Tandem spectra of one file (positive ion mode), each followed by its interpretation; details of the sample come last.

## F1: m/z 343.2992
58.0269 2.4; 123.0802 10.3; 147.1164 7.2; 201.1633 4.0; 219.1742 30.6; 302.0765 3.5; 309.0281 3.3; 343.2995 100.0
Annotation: Tentative composition C24H39O+. A better scan would help confirm this. Estimated probability 0.80. RT = 537 s.
Annotated peaks: 123.0802 = C8H11O+; 147.1164 = C11H15+; 201.1633 = C15H21+; 219.1742 = C15H23O+; 343.2995 = C24H39O+ (precursor)

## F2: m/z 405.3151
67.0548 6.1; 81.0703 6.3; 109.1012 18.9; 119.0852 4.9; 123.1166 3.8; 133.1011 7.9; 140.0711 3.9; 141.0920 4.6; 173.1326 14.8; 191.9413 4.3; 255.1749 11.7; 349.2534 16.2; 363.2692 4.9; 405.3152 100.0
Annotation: Tentative composition C29H41O+. A better scan would help confirm this. Estimated probability 0.75. RT = 540 s.
Annotated peaks: 67.0548 = C5H7+; 81.0703 = C6H9+; 109.1012 = C8H13+; 119.0852 = C9H11+; 123.1166 = C9H15+; 133.1011 = C10H13+; 173.1326 = C13H17+; 255.1749 = C18H23O+; 349.2534 = C25H33O+ (C4H8 lost); 363.2692 = C26H35O+ (C3H6 lost); 405.3152 = C29H41O+ (precursor)

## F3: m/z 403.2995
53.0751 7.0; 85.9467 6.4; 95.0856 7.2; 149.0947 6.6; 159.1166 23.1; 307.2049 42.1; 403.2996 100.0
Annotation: Ranked ion formulas (unconfirmed): C29H39O+ (score 0.72, explains 64%). If C29H39O+: fragments: 307.2049 C22H27O+, 159.1166 C12H15+, 95.0856 C7H11+. RT = 551 s

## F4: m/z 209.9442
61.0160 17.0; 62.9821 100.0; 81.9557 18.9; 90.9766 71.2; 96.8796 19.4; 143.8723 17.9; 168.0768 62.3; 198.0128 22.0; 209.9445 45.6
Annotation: Likely inorganic or metal-containing ion. Estimated probability 0.65. RT = 707 s

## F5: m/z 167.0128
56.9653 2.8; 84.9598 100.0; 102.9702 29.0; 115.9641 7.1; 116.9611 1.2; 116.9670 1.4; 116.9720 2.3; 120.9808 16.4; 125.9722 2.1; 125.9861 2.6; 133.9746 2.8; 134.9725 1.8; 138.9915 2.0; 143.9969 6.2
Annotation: Likely inorganic or metal-containing ion. Estimated probability 0.80. RT = 717 s

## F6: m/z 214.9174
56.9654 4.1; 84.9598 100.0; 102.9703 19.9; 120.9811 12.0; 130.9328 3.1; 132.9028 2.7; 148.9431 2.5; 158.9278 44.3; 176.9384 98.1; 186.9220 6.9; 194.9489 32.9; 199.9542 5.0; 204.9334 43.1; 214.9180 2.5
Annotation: Likely inorganic or metal-containing ion. Estimated probability 0.80. RT = 719 s

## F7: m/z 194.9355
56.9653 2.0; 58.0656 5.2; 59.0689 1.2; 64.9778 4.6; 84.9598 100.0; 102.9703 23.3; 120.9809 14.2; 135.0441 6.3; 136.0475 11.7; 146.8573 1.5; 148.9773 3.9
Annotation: Likely inorganic or metal-containing ion. Estimated probability 0.80. RT = 725 s

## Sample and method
Source given for the study: environmental samples
Mass spectrometer: Q Exactive
Sample: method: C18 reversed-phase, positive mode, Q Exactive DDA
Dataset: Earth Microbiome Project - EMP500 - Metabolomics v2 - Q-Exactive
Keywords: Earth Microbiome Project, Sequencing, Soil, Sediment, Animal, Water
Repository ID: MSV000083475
